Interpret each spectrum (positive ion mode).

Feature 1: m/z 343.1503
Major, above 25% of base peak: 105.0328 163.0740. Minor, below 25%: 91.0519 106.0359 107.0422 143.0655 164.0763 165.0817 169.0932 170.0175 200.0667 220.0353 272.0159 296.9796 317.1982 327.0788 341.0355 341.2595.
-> [M+H]+ of C20H22O5; a weak lead is Di(propylene glycol) dibenzoate, CC(COCC(C)OC(=O)c1ccccc1)OC(=O)c1ccccc1 or something close to it. This scan alone may not settle the call. RT = 1.6 min.
Annotated peaks: m/z 163.0740 C10H11O2+ | m/z 105.0328 C7H5O+ | m/z 91.0519 C7H7+
Candidates for C20H22O5 [M+H]+, with the chance of each: Di(propylene glycol) dibenzoate, CC(COCC(C)OC(=O)c1ccccc1)OC(=O)c1ccccc1 (0.47) | 2-(2-benzoyloxypropoxy)propyl benzoate, CC(COC(=O)c1ccccc1)OCC(C)OC(=O)c1ccccc1 (0.16) | 3-(3-benzoyloxypropoxy)propyl benzoate, O=C(OCCCOCCCOC(=O)c1ccccc1)c1ccccc1 (0.05) | 2-(1-benzoyloxypropan-2-yloxy)propyl benzoate, CC(COC(=O)c1ccccc1)OC(C)COC(=O)c1ccccc1 (0.05) | other (0.27)

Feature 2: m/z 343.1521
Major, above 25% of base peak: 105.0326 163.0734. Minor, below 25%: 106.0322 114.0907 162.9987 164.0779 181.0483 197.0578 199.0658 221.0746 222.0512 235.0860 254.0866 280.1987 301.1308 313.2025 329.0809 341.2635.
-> [M+H]+ of C20H22O5; a weak lead is Di(propylene glycol) dibenzoate, CC(COCC(C)OC(=O)c1ccccc1)OC(=O)c1ccccc1 or something close to it. RT = 2.3 min.
Annotated peaks: m/z 197.0578 C13H9O2+ | m/z 181.0483 C9H9O4+ | m/z 163.0734 C10H11O2+ | m/z 105.0326 C7H5O+
Candidates for C20H22O5 [M+H]+, with the chance of each: Di(propylene glycol) dibenzoate, CC(COCC(C)OC(=O)c1ccccc1)OC(=O)c1ccccc1 (0.43) | 2-(2-benzoyloxypropoxy)propyl benzoate, CC(COC(=O)c1ccccc1)OCC(C)OC(=O)c1ccccc1 (0.12) | 3-(3-benzoyloxypropoxy)propyl benzoate, O=C(OCCCOCCCOC(=O)c1ccccc1)c1ccccc1 (0.08) | 3-(2-benzoyloxypropoxy)propyl benzoate, CC(COCCCOC(=O)c1ccccc1)OC(=O)c1ccccc1 (0.06) | other (0.31)

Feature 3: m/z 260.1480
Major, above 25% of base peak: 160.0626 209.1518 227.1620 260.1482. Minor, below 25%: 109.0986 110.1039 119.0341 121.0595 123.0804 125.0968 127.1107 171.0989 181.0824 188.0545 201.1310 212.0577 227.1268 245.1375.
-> Best ion formula, uncertain: C13H18N5O+. This scan alone may not settle the call. RT = 2.8 min

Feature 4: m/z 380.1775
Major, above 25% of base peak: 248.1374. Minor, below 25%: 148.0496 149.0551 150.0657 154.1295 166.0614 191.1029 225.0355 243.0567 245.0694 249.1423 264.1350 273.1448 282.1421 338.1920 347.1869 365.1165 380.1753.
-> C18H26N3O6+; most likely C18H25N3O6 as [M+H]+. No structure assigned. This scan alone may not settle the call. RT = 3.0 min.
Annotated peaks: m/z 380.1753 C18H26N3O6+ (precursor) | m/z 282.1421 C13H20N3O4+ (C5H6O2 lost) | m/z 264.1350 C13H18N3O3+ | m/z 248.1374 C13H18N3O2+ | m/z 225.0355 C10H9O6+ | m/z 191.1029 C7H15N2O4+ | m/z 150.0657 C7H8N3O+ | m/z 149.0551 C4H9N2O4+ | m/z 148.0496 C7H6N3O+
Candidates for C18H25N3O6 [M+H]+, with the chance of each: CCCCCC(=O)Cc1cnc2ccn(C3OC(CO)C(O)C3O)c(=O)n12 (0.33) | other (0.67)

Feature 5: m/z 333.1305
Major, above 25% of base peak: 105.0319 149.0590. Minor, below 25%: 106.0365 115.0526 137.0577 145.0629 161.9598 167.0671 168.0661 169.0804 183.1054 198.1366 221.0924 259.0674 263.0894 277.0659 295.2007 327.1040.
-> Best ion formula, uncertain: C18H21O6+. This scan alone may not settle the call. RT = 2.2 min.
Annotated peaks: m/z 277.0659 C14H13O6+ (C4H8 lost) | m/z 263.0894 C14H15O5+ (C4H6O lost) | m/z 221.0924 C16H13O+ | m/z 149.0590 C9H9O2+ | m/z 145.0629 C10H9O+ | m/z 137.0577 C8H9O2+ | m/z 115.0526 C9H7+ | m/z 105.0319 C7H5O+

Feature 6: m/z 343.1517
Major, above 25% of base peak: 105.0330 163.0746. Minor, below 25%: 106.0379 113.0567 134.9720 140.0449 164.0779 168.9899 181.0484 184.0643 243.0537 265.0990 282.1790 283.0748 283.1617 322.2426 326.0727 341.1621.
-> [M+H]+ of C20H22O5; a weak lead is Di(propylene glycol) dibenzoate, CC(COCC(C)OC(=O)c1ccccc1)OC(=O)c1ccccc1 or something close to it. This scan alone may not settle the call. RT = 2.3 min.
Annotated peaks: m/z 181.0484 C9H9O4+ | m/z 163.0746 C10H11O2+ | m/z 105.0330 C7H5O+
Candidates for C20H22O5 [M+H]+, with the chance of each: Di(propylene glycol) dibenzoate, CC(COCC(C)OC(=O)c1ccccc1)OC(=O)c1ccccc1 (0.42) | 2-(2-benzoyloxypropoxy)propyl benzoate, CC(COC(=O)c1ccccc1)OCC(C)OC(=O)c1ccccc1 (0.07) | 3-(3-benzoyloxypropoxy)propyl benzoate, O=C(OCCCOCCCOC(=O)c1ccccc1)c1ccccc1 (0.06) | other (0.45)

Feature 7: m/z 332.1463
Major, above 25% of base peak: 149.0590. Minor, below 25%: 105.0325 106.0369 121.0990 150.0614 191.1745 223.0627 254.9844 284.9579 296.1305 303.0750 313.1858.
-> [M+NH4]+ of C18H18O5; best candidate, uncertain: Diethylene glycol dibenzoate, O=C(OCCOCCOC(=O)c1ccccc1)c1ccccc1. Likely class: Benzene and substituted derivatives. RT = 0.9 min.
Annotated peaks: m/z 149.0590 C9H9O2+ | m/z 105.0325 C7H5O+
Candidates for C18H18O5 [M+NH4]+, with the chance of each: Diethylene glycol dibenzoate, O=C(OCCOCCOC(=O)c1ccccc1)c1ccccc1 (0.52) | other (0.48)

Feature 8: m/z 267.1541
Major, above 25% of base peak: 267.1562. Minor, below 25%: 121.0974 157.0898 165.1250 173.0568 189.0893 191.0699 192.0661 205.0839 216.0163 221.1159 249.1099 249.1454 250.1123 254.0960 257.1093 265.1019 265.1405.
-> Best ion formula, uncertain: C13H24NaO4+. This scan alone may not settle the call. RT = 2.7 min

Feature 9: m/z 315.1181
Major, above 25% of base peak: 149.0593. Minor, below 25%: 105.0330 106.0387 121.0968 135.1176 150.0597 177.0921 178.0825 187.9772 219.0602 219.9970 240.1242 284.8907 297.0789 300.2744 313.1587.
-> [M+H]+ of C18H18O5, probably Diethylene glycol dibenzoate, O=C(OCCOCCOC(=O)c1ccccc1)c1ccccc1. RT = 0.8 min.
Annotated peaks: m/z 177.0921 C11H13O2+ | m/z 149.0593 C9H9O2+ (*CCOC(=O)c1ccccc1) | m/z 135.1176 C10H15+ | m/z 105.0330 C7H5O+ benzoyl
Candidates for C18H18O5 [M+H]+, with the chance of each: Diethylene glycol dibenzoate, O=C(OCCOCCOC(=O)c1ccccc1)c1ccccc1 (0.84) | other (0.16)

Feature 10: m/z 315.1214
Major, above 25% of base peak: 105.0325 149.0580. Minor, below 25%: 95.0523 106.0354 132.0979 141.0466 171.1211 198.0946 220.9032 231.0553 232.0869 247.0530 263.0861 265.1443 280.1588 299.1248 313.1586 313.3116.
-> [M+H]+ of C18H18O5; best candidate, uncertain: Diethylene glycol dibenzoate, O=C(OCCOCCOC(=O)c1ccccc1)c1ccccc1. RT = 2.4 min.
Annotated peaks: m/z 149.0580 C9H9O2+ | m/z 105.0325 C7H5O+
Candidates for C18H18O5 [M+H]+, with the chance of each: Diethylene glycol dibenzoate, O=C(OCCOCCOC(=O)c1ccccc1)c1ccccc1 (0.60) | other (0.40)

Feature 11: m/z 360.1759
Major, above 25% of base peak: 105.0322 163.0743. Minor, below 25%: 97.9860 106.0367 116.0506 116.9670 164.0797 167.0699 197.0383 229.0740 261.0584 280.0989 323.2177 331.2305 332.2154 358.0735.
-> Likely Di(propylene glycol) dibenzoate, CC(COCC(C)OC(=O)c1ccccc1)OC(=O)c1ccccc1 or a close isomer (C20H22O5, [M+NH4]+). RT = 0.9 min.
Annotated peaks: m/z 163.0743 C10H11O2+ | m/z 105.0322 C7H5O+
Candidates for C20H22O5 [M+NH4]+, with the chance of each: Di(propylene glycol) dibenzoate, CC(COCC(C)OC(=O)c1ccccc1)OC(=O)c1ccccc1 (0.31) | 2-(2-benzoyloxypropoxy)propyl benzoate, CC(COC(=O)c1ccccc1)OCC(C)OC(=O)c1ccccc1 (0.14) | 2-(1-benzoyloxypropan-2-yloxy)propyl benzoate, CC(COC(=O)c1ccccc1)OC(C)COC(=O)c1ccccc1 (0.06) | 3-(3-benzoyloxypropoxy)propyl benzoate, O=C(OCCCOCCCOC(=O)c1ccccc1)c1ccccc1 (0.04) | other (0.45)

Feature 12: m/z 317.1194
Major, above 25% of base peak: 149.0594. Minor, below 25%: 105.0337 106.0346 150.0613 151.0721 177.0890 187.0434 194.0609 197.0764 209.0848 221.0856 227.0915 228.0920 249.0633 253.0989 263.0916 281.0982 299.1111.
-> C14H21O8+; most likely C14H20O8 as [M+H]+. No structure assigned. This scan alone may not settle the call. RT = 2.2 min.
Annotated peaks: m/z 299.1111 C14H19O7+ (H2O lost) | m/z 281.0982 C14H17O6+ (2 H2O lost) | m/z 263.0916 C14H15O5+ (3 H2O lost) | m/z 227.0915 C11H15O5+ (C3H6O3 lost) | m/z 187.0434 C4H11O8+ | m/z 177.0890 C11H13O2+ | m/z 149.0594 C9H9O2+ | m/z 105.0337 C7H5O+

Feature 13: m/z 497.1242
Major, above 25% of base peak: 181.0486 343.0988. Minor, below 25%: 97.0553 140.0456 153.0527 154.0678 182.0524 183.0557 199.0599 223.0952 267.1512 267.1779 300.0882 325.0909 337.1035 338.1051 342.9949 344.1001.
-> [M+H]+ of C22H24O13; a weak lead is COc1cc(C(=O)OCC2OC(Oc3cc(C(=O)O)ccc3O)C(O)C(O)C2O)cc(OC)c1O or something close to it. RT = 2.9 min.
Annotated peaks: m/z 343.0988 C15H19O9+ | m/z 337.1035 C20H17O5+ | m/z 325.0909 C15H17O8+ | m/z 223.0952 C12H15O4+ | m/z 199.0599 C9H11O5+ | m/z 181.0486 C9H9O4+ | m/z 153.0527 C8H9O3+

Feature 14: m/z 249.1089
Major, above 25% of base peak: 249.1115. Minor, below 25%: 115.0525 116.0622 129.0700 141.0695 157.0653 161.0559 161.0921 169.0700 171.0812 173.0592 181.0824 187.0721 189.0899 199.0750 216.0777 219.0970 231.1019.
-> Best ion formula, uncertain: C12H18NaO4+. The call may need more than this one scan. RT = 2.7 min.
Annotated peaks: m/z 219.0970 C11H16NaO3+ (CH2O lost) | m/z 189.0899 C12H13O2+ (H5NaO2 lost) | m/z 181.0824 C8H14NaO3+ (C4H4O lost) | m/z 171.0812 C12H11O+ (H7NaO3 lost) | m/z 161.0921 C9H14NaO+ (C3H4O3 lost) | m/z 161.0559 C8H10NaO2+ (C4H8O2 lost) | m/z 157.0653 C11H9O+ (CH9NaO3 lost) | m/z 141.0695 C11H9+ | m/z 129.0700 C10H9+

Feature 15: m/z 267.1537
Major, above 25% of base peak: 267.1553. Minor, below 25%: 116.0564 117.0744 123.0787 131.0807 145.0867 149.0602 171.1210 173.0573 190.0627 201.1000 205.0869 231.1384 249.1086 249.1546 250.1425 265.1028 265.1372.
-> Best ion formula, uncertain: C13H24NaO4+. This scan alone may not settle the call. RT = 2.7 min

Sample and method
Organism: Homo sapiens
Instrument: maXis
Preparation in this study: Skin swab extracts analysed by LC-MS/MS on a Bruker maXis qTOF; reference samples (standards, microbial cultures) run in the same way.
Material: skin swab
Dataset: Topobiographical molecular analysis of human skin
